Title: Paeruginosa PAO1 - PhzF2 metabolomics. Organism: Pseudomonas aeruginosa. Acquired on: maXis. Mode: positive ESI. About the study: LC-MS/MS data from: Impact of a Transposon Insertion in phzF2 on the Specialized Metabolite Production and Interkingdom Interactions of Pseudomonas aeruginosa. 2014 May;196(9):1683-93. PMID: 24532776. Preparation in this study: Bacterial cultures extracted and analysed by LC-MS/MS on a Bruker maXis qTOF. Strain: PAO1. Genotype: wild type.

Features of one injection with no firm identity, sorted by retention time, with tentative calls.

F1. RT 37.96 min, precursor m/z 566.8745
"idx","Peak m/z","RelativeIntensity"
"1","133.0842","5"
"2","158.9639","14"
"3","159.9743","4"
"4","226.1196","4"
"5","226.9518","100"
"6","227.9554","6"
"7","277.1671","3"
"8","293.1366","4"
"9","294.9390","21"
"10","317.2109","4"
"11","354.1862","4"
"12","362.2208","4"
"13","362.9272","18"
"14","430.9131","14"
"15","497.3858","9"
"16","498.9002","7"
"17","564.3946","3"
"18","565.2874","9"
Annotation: Likely inorganic or metal-containing ion. Estimated probability 0.80.

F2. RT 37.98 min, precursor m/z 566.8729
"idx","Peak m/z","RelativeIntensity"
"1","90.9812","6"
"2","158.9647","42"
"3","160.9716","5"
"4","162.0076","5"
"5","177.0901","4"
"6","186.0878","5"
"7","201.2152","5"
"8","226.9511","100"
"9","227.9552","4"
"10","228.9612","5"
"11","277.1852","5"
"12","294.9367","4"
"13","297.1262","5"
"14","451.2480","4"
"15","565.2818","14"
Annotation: Likely inorganic or metal-containing ion. Estimated probability 0.80.

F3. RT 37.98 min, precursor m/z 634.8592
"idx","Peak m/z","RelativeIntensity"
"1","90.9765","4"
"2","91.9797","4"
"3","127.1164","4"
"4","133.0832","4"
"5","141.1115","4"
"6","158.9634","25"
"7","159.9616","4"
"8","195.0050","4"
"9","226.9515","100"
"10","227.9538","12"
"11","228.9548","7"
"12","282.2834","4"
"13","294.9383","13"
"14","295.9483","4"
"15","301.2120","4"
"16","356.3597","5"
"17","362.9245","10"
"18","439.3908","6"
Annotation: Likely inorganic or metal-containing ion. Estimated probability 0.80.

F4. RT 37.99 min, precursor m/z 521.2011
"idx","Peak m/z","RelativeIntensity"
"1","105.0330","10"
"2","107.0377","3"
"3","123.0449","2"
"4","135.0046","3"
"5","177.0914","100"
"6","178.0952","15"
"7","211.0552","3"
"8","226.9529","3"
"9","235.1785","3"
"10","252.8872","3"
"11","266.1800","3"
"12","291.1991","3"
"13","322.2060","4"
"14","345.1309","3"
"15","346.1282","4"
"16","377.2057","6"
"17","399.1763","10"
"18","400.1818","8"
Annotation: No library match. Ranked ion formulas (unconfirmed): C21H33N2O13+, score 0.16.

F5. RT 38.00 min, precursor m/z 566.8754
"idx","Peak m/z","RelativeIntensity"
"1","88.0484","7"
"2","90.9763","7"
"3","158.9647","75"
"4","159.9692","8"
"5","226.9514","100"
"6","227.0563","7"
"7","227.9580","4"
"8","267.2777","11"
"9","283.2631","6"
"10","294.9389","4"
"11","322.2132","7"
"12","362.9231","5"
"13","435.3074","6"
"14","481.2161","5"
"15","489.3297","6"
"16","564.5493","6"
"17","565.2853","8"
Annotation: Likely inorganic or metal-containing ion. Estimated probability 0.80.

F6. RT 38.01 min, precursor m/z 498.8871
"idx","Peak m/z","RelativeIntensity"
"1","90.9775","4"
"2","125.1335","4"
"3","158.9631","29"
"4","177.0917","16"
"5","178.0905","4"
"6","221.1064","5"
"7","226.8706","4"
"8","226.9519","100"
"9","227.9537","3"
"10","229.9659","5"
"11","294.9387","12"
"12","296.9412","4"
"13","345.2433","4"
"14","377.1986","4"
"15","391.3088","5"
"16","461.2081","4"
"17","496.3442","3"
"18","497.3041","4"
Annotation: Likely inorganic or metal-containing ion. Estimated probability 0.80.

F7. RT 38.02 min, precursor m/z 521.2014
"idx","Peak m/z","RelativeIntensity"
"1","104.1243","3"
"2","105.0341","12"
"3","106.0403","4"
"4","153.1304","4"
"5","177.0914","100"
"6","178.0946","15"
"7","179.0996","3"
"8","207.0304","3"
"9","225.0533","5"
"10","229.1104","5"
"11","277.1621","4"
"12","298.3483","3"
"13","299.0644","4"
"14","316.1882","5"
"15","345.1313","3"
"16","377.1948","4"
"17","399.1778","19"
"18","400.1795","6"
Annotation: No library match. Ranked ion formulas (unconfirmed): C21H33N2O13+, score 0.13.

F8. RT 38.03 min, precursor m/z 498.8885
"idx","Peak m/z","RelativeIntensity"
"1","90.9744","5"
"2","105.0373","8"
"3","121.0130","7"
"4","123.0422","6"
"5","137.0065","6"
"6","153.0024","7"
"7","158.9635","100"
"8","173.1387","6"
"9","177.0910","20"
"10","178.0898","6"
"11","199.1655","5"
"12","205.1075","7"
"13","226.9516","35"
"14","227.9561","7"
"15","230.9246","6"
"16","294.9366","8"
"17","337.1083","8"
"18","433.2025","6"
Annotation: Likely inorganic or metal-containing ion. Estimated probability 0.80.

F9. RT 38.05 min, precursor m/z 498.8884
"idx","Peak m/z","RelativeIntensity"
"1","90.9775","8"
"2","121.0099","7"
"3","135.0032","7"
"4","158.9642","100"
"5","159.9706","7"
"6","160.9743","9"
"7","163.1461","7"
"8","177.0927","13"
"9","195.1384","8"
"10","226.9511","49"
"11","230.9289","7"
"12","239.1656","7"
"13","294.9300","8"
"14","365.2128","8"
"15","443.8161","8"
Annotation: Likely inorganic or metal-containing ion. Estimated probability 0.80.

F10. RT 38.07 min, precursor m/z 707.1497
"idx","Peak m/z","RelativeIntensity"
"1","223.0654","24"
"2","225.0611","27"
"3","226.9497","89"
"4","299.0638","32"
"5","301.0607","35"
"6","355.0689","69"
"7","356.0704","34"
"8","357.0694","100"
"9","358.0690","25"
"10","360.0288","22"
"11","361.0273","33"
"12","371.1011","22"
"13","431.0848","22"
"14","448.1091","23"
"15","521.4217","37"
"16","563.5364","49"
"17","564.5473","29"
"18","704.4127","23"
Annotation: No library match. No confident formula.

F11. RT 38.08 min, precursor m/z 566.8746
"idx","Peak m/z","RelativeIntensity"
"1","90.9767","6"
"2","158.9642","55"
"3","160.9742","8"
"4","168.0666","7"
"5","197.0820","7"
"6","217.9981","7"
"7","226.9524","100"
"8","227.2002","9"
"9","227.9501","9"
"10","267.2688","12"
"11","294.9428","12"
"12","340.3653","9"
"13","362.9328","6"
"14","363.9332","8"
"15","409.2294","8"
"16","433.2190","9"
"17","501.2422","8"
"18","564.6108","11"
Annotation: Likely inorganic or metal-containing ion. Estimated probability 0.80.

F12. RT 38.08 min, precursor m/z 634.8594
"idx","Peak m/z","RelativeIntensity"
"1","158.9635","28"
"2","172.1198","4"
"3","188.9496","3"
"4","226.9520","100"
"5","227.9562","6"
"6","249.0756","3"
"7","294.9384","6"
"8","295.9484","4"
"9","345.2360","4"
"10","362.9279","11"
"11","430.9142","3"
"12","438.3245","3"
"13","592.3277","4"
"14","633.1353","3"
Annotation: Likely inorganic or metal-containing ion. Estimated probability 0.80.

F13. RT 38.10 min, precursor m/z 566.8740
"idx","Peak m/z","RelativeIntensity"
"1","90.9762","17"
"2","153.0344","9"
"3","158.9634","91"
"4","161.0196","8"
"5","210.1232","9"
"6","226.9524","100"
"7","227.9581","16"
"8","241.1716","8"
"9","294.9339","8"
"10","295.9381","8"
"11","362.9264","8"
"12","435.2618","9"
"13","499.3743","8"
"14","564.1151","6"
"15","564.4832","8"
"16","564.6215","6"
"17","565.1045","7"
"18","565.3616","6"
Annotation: Likely inorganic or metal-containing ion. Estimated probability 0.80.

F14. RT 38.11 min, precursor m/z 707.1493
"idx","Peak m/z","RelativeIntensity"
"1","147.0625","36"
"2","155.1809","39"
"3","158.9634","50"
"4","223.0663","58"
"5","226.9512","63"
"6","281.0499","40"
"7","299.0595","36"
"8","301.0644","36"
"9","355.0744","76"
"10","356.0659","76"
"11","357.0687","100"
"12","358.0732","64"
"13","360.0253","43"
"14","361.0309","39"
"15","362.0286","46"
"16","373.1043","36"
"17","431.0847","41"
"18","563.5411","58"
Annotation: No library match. No confident formula. Small ions: 155.1809 C11H23+.

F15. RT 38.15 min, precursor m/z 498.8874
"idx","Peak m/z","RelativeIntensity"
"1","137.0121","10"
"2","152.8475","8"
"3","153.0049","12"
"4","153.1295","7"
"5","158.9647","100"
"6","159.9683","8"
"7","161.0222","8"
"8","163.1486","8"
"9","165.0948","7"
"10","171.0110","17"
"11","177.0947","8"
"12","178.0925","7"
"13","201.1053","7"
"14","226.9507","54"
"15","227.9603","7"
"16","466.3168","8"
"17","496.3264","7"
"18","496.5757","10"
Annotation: Likely inorganic or metal-containing ion. Estimated probability 0.80.

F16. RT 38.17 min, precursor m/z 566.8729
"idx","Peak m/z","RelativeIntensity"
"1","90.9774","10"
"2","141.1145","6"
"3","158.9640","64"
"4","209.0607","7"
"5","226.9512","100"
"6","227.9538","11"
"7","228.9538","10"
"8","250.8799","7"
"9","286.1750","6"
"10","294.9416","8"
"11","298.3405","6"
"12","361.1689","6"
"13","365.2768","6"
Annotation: Likely inorganic or metal-containing ion. Estimated probability 0.80.

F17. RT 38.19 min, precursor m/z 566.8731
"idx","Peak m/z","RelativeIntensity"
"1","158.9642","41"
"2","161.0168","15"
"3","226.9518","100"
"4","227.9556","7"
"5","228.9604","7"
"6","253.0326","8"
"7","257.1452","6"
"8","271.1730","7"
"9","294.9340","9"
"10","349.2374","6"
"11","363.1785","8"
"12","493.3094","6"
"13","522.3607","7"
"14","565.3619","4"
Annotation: Likely inorganic or metal-containing ion. Estimated probability 0.80.

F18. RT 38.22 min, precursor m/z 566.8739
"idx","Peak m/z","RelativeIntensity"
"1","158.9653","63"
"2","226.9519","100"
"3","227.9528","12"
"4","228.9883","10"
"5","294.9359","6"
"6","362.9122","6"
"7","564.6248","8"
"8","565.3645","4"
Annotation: Likely inorganic or metal-containing ion. Estimated probability 0.80.

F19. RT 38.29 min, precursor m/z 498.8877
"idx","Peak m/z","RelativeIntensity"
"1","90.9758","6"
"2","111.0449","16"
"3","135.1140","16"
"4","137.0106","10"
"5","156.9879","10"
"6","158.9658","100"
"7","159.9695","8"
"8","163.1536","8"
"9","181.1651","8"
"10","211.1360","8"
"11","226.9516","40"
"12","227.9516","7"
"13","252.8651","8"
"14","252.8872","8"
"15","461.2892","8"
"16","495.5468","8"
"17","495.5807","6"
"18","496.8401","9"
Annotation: Likely inorganic or metal-containing ion. Estimated probability 0.80.

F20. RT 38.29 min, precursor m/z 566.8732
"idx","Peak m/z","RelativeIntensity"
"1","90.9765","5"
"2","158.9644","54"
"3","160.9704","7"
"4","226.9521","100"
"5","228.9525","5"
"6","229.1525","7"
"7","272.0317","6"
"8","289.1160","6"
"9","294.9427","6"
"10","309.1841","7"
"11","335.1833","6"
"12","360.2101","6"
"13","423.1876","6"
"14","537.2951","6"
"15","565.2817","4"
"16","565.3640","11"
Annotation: Likely inorganic or metal-containing ion. Estimated probability 0.80.

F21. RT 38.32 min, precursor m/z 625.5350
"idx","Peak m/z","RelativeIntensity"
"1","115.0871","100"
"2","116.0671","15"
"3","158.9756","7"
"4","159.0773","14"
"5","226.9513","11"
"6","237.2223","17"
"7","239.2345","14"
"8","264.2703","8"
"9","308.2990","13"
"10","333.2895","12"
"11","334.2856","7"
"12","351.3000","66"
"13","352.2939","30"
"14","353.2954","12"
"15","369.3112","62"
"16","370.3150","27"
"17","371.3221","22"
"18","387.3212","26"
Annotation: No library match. No confident formula. Small ions: 115.0871 C5H11N2O+.

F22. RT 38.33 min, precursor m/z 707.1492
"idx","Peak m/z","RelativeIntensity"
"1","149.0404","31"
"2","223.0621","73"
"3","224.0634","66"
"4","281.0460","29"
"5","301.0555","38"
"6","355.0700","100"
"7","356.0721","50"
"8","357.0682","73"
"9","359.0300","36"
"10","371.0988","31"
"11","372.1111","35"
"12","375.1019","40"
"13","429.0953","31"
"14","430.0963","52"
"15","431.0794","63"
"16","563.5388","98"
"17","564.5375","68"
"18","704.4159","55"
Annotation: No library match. No confident formula.

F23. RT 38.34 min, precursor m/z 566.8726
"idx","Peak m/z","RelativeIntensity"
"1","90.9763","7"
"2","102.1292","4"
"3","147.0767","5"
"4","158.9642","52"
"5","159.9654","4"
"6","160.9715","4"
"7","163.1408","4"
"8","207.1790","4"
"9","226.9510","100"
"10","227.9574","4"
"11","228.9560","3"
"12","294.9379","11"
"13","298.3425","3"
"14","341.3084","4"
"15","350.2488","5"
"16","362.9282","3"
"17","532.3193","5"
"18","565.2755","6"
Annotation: Likely inorganic or metal-containing ion. Estimated probability 0.80.

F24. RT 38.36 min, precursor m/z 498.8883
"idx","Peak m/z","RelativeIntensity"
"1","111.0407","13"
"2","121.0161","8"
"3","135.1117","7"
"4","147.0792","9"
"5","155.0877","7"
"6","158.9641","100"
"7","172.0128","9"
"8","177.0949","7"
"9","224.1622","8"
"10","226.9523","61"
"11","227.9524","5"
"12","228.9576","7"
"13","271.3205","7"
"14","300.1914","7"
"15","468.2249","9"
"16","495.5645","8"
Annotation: Likely inorganic or metal-containing ion. Estimated probability 0.80.

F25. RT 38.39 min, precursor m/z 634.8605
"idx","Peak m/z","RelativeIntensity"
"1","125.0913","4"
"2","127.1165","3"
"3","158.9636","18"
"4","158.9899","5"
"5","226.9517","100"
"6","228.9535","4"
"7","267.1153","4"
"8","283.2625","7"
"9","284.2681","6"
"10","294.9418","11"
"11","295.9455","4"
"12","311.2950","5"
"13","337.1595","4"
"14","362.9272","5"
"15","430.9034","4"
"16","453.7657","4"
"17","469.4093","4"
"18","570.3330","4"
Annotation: Likely inorganic or metal-containing ion. Estimated probability 0.80.
